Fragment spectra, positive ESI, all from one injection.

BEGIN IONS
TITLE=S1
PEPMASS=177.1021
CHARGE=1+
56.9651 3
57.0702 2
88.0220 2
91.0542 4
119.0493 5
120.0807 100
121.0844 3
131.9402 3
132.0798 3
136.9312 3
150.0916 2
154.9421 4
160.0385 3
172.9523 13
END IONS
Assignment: Likely formula C10H12N2O ([M+H]+, ion C10H13N2O+). A better scan would help confirm this. Confidence 0.76. Observed at 52 s.
Chance of each structure for C10H12N2O [M+H]+: 2-amino-1-(2,3-dihydroindol-1-yl)ethanone, NCC(=O)N1CCc2ccccc21 0.14; none of these 0.86
Peak assignments: m/z 119.0493 C8H7O+ (C2H6N2 lost); m/z 120.0807 C8H10N+ (C2H3NO lost)

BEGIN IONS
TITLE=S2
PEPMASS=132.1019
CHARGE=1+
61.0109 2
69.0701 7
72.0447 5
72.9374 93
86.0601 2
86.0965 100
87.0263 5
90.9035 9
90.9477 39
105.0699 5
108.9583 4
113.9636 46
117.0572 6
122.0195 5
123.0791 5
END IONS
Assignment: Likely formula C6H13NO2 ([M+H]+, ion C6H14NO2+). Some main peaks are unassigned, so the spectrum may be mixed. Observed at 52 s.

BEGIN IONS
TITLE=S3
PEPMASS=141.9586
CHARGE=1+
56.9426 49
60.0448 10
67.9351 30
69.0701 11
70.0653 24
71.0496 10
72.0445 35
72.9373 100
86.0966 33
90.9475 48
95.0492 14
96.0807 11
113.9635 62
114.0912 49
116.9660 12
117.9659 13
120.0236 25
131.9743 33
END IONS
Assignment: Likely iron adduct ion: FeC3H4NO2+. A better scan would help confirm this. Confidence 0.95. Observed at 41 s.

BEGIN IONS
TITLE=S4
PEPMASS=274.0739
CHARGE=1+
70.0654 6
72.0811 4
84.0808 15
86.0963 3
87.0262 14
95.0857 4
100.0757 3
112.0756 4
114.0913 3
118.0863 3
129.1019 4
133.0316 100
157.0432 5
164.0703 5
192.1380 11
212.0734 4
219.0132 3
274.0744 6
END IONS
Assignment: Ion formula probably C11H16NO5S+. A better scan would help confirm this. Confidence 0.75. Observed at 47 s.
Peak assignments: m/z 70.0654 C4H8N+; m/z 72.0811 C4H10N+; m/z 84.0808 C5H10N+ (C6H6O5S lost); m/z 87.0262 C4H7S+ (C7H9NO5 lost); m/z 133.0316 C5H9O2S+ (C6H7NO3 lost); m/z 164.0703 C9H10NO2+ (C2H6O3S lost); m/z 274.0744 C11H16NO5S+ precursor

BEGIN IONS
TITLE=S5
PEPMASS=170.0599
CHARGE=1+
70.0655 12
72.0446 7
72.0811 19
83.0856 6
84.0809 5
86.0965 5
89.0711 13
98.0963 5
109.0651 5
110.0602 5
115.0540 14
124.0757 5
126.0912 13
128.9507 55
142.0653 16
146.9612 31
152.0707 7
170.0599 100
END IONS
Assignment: Ion formula probably C11H8NO+. Observed at 52 s.

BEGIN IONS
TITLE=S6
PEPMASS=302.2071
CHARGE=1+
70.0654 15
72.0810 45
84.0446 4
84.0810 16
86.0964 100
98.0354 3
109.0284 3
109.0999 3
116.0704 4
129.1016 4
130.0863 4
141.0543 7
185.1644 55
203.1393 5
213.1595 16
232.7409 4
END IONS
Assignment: [M+H]+ of C14H27N3O4; a weak lead is Ile-Val-Ala, CCC(C)C(N)C(=O)NC(C(=O)NC(C)C(=O)O)C(C)C or something close to it. Confidence 0.51. Observed at 41 s.
Chance of each structure for C14H27N3O4 [M+H]+: Ile-Val-Ala, CCC(C)C(N)C(=O)NC(C(=O)NC(C)C(=O)O)C(C)C 0.24; Val-Ile-Ala, CCC(C)C(NC(=O)C(N)C(C)C)C(=O)NC(C)C(=O)O 0.04; Leu-Val-Ala, CC(C)CC(N)C(=O)NC(C(=O)NC(C)C(=O)O)C(C)C 0.03; none of these 0.69
Peak assignments: m/z 70.0654 C4H8N+; m/z 72.0810 C4H10N+; m/z 84.0810 C5H10N+; m/z 86.0964 C5H12N+; m/z 116.0704 C5H10NO2+ (C9H18N2O2 lost); m/z 129.1016 C6H13N2O+ (C8H15NO3 lost); m/z 130.0863 C6H12NO2+ (C8H16N2O2 lost); m/z 141.0543 C7H9O3+ (C7H19N3O lost); m/z 185.1644 C10H21N2O+ (C4H7NO3 lost); m/z 203.1393 C9H19N2O3+ (C5H9NO lost); m/z 213.1595 C11H21N2O2+ (C3H7NO2 lost)

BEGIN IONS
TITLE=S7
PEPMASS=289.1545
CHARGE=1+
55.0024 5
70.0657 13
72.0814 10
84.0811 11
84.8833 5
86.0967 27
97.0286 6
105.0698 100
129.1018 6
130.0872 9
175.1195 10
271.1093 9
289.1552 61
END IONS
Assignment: Ion formula probably C16H21N2O3+. Confidence 0.83. Observed at 51 s.
Peak assignments: m/z 70.0657 C4H8N+; m/z 72.0814 C4H10N+; m/z 84.0811 C5H10N+; m/z 86.0967 C5H12N+; m/z 97.0286 C5H5O2+ (C11H16N2O lost); m/z 105.0698 C8H9+ (C8H12N2O3 lost); m/z 129.1018 C6H13N2O+ (C10H8O2 lost); m/z 130.0872 C6H12NO2+ (C10H9NO lost); m/z 289.1552 C16H21N2O3+ precursor

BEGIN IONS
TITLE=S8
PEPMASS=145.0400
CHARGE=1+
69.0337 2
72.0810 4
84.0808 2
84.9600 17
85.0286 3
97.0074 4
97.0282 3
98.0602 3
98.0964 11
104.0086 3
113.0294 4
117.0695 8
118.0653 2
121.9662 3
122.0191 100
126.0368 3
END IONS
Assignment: Unassigned. Observed at 45 s.

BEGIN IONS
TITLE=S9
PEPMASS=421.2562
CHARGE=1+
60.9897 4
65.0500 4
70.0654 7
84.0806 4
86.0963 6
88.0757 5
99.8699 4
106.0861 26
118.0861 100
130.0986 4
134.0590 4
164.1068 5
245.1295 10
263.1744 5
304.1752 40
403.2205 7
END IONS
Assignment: Small ions: 164.1068 C10H14NO+, 118.0861 C5H12NO2+, 106.0861 C4H12NO2+, 86.0963 C5H12N+, 70.0654 C4H8N+. Observed at 45 s.

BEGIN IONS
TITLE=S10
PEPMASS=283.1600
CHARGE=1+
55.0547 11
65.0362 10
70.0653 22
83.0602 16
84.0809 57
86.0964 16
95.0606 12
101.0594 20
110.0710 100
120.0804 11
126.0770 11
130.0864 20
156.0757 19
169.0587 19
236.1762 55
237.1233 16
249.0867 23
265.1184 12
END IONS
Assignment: Small ions: 120.0804 C8H10N+, 110.0710 C5H8N3+, 95.0606 C5H7N2+, 86.0964 C5H12N+, 84.0809 C5H10N+, 83.0602 C4H7N2+, 70.0653 C4H8N+, 55.0547 C4H7+. Often a marker: 110.0710 (histidine immonium), 86.0964 (leucine or isoleucine immonium), 84.0809 (lysine or pipecolate immonium); isomers are possible. Observed at 43 s.

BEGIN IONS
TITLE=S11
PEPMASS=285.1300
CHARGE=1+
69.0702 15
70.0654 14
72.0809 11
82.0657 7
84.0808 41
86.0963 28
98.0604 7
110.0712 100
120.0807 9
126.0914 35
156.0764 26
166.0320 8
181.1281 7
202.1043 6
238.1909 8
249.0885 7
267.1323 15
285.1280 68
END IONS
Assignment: Small ions: 156.0764 C6H10N3O2+, 110.0712 C5H8N3+, 84.0808 C5H10N+, 82.0657 C5H8N+, 72.0809 C4H10N+, 70.0654 C4H8N+, 69.0702 C5H9+. Often a marker: 110.0712 (histidine immonium), 84.0808 (lysine or pipecolate immonium); isomers are possible. Formula candidates: C10H17N6O4+ 0.23. Observed at 45 s.

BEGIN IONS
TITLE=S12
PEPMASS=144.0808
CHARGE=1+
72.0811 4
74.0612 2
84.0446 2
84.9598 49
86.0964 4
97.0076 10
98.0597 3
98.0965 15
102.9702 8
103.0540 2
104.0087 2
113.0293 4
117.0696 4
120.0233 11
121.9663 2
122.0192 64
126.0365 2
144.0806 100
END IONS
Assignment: Small ions: 117.0696 C9H9+. Observed at 52 s.

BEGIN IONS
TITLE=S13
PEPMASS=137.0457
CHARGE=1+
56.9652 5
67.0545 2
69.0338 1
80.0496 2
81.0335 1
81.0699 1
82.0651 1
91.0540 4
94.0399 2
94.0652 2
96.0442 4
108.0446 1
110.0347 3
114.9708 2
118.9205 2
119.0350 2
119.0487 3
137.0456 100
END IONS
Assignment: Likely formula C5H4N4O ([M+H]+, ion C5H5N4O+). Observed at 47 s.

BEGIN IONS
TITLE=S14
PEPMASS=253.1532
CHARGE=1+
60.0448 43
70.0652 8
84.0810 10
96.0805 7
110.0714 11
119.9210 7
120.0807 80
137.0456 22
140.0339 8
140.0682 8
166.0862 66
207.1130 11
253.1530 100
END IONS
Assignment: Likely formula C11H22N2O3 ([M+Na]+, ion C11H22N2NaO3+). Class: Carboxylic acids and derivatives. Confidence 0.80. Observed at 48 s.
Peak assignments: m/z 60.0448 C2H6NO+ (C9H16NNaO2 lost); m/z 70.0652 C4H8N+ (C7H14NNaO3 lost); m/z 84.0810 C5H10N+ (C6H12NNaO3 lost); m/z 96.0805 C6H10N+ (C5H12NNaO3 lost); m/z 120.0807 C8H10N+ (C3H12NNaO3 lost); m/z 140.0682 C5H11NNaO2+ (C6H11NO lost); m/z 166.0862 C9H12NO2+ (C2H10NNaO lost); m/z 253.1530 C11H22N2NaO3+ precursor

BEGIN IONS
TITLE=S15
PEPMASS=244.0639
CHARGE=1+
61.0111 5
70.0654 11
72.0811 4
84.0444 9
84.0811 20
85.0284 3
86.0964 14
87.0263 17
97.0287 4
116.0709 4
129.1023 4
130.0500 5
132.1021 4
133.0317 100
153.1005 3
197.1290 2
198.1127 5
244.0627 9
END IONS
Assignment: Likely formula C10H13NO4S ([M+H]+, ion C10H14NO4S+). A better scan would help confirm this. Confidence 0.71. Observed at 51 s.
Peak assignments: m/z 61.0111 C2H5S+ (C8H9NO4 lost); m/z 70.0654 C4H8N+ (C6H6O4S lost); m/z 72.0811 C4H10N+ (C6H4O4S lost); m/z 84.0444 C4H6NO+ (C6H8O3S lost); m/z 84.0811 C5H10N+ (C5H4O4S lost); m/z 87.0263 C4H7S+ (C6H7NO4 lost); m/z 97.0287 C5H5O2+ (C5H9NO2S lost); m/z 130.0500 C5H8NO3+ (C5H6OS lost); m/z 133.0317 C5H9O2S+ (C5H5NO2 lost); m/z 244.0627 C10H14NO4S+ precursor

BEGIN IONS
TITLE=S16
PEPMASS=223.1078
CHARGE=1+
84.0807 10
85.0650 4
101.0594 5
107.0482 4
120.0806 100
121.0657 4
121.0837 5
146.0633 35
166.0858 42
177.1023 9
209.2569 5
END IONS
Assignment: Likely Glycyl-phenylalanine, NCC(=O)NC(Cc1ccccc1)C(=O)O or a close isomer (C11H14N2O3, [M+H]+). Class: Carboxylic acids and derivatives. Confidence 0.90. Observed at 49 s.
Chance of each structure for C11H14N2O3 [M+H]+: Glycyl-phenylalanine, NCC(=O)NC(Cc1ccccc1)C(=O)O 0.90; none of these 0.10
Peak assignments: m/z 84.0807 C5H10N+ (C6H5NO3 lost); m/z 85.0650 C5H9O+ (C6H6N2O2 lost); m/z 101.0594 C5H9O2+ (C6H6N2O lost); m/z 120.0806 C8H10N+ (C3H5NO3 lost); m/z 121.0657 C8H9O+ (C3H6N2O2 lost); m/z 166.0858 C9H12NO2+ (C2H3NO lost); m/z 177.1023 C10H13N2O+ (CH2O2 lost)

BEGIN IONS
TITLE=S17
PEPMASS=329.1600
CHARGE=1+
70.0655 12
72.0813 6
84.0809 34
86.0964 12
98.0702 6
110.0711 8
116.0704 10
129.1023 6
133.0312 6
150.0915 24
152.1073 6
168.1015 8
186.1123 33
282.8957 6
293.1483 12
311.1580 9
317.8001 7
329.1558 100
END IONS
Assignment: Formula candidates: C17H21N4O3+ 0.75. The first would be C17H20N4O3 as [M+H]+. If C17H21N4O3+: assigned ions: 186.1123 C9H16NO3+, 168.1015 C9H14NO2+, 152.1073 C9H14NO+, 150.0915 C9H12NO+, 129.1023 C6H13N2O+, 116.0704 C5H10NO2+, 110.0711 C5H8N3+, 86.0964 C5H12N+, 84.0809 C5H10N+, 72.0813 C4H10N+, 70.0655 C4H8N+. Observed at 44 s.

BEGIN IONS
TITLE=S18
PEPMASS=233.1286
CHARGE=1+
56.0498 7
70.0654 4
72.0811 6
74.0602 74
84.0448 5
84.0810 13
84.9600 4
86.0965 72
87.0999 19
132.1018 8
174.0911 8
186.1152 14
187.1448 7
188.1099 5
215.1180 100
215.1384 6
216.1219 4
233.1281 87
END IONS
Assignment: Ion formula probably C13H17N2O2+. A better scan would help confirm this. Confidence 0.74. Observed at 44 s.
Peak assignments: m/z 56.0498 C3H6N+ (C10H11NO2 lost); m/z 72.0811 C4H10N+ (C9H7NO2 lost); m/z 74.0602 C3H8NO+ (C10H9NO lost); m/z 84.0448 C4H6NO+ (C9H11NO lost); m/z 84.0810 C5H10N+ (C8H7NO2 lost); m/z 86.0965 C5H12N+ (C8H5NO2 lost); m/z 174.0911 C11H12NO+ (C2H5NO lost); m/z 186.1152 C12H14N2+•; m/z 215.1180 C13H15N2O+ (H2O lost); m/z 233.1281 C13H17N2O2+ precursor

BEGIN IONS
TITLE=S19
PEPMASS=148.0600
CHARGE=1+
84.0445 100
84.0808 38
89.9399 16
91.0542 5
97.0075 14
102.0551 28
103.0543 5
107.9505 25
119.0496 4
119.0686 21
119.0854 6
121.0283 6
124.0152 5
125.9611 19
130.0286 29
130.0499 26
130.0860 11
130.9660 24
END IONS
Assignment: [M+H]+ of C5H9NO4, probably glutamic acid, NC(CCC(=O)O)C(=O)O. Observed at 52 s.

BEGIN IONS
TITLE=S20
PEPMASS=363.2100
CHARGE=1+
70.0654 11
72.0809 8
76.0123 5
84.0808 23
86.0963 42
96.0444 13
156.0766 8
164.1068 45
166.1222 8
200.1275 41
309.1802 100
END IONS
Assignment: Ion formula probably C16H31N2O7+. A better scan would help confirm this. Confidence 0.67. Observed at 47 s.
Peak assignments: m/z 70.0654 C4H8N+; m/z 72.0809 C4H10N+; m/z 84.0808 C5H10N+; m/z 86.0963 C5H12N+; m/z 96.0444 C5H6NO+; m/z 164.1068 C10H14NO+ (C6H17NO6 lost); m/z 166.1222 C10H16NO+ (C6H15NO6 lost); m/z 200.1275 C10H18NO3+ (C6H13NO4 lost); m/z 309.1802 C16H25N2O4+ (3 H2O lost)

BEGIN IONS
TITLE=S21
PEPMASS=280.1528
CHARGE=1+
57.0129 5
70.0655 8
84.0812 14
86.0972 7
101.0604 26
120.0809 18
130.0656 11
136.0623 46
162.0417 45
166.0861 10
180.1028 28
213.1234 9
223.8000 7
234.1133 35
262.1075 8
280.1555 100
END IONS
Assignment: Ion formula probably C15H22NO4+. A better scan would help confirm this. Observed at 51 s.

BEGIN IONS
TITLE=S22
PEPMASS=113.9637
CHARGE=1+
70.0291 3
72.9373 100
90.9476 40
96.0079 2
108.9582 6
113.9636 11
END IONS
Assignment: Likely iron adduct ion: FeC2H4NO+. Confidence 0.97. Observed at 42 s.

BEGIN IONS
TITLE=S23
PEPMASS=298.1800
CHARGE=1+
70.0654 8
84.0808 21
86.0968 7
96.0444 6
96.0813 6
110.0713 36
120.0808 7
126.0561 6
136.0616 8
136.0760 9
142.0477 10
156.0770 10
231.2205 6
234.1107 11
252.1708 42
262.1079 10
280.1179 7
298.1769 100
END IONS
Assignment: Small ions: 136.0760 C8H10NO+, 136.0616 C5H6N5+, 120.0808 C8H10N+, 110.0713 C5H8N3+, 96.0813 C6H10N+, 96.0444 C5H6NO+, 86.0968 C5H12N+, 84.0808 C5H10N+, 70.0654 C4H8N+. Often a marker: 136.0760 (tyrosine immonium), 136.0616 (protonated adenine), 120.0808 (phenylalanine immonium); isomers are possible. Observed at 46 s.

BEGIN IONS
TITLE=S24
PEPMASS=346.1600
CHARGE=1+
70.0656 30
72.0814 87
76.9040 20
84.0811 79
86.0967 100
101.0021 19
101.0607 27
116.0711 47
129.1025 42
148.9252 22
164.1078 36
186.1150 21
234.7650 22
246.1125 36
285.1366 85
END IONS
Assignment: Small ions: 129.1025 C6H13N2O+, 116.0711 C5H10NO2+, 86.0967 C5H12N+, 84.0811 C5H10N+, 72.0814 C4H10N+, 70.0656 C4H8N+. Often a marker: 86.0967 (leucine or isoleucine immonium), 84.0811 (lysine or pipecolate immonium), 70.0656 (proline immonium); isomers are possible. Observed at 49 s.

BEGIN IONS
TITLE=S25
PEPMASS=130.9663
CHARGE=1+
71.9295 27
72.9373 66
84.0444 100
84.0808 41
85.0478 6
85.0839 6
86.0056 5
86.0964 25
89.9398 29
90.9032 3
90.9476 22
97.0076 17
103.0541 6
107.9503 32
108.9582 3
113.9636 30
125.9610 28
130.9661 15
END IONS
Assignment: Reads as inorganic or metal-containing ion. Confidence 0.80. Observed at 46 s.

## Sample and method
Species: Mus musculus
Acquired on: Q Exactive
Study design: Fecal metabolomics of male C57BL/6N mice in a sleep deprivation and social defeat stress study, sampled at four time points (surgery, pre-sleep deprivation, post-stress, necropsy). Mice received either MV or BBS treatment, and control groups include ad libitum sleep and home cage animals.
Sample metadata: sleep: sleep deprivation; extract: methanol-water (1:1); treatment: MV; method: C18 reverse phase, positive mode, Q Exactive; latitude and longitude as deposited: 42.06 N, 87.67 W; strain: C57BL/6N; time: post stress; material: stool
Project: ONR Primary - Stool
Tags: sleep, GNPS, ONR, Stool, Metabolomics
Accession: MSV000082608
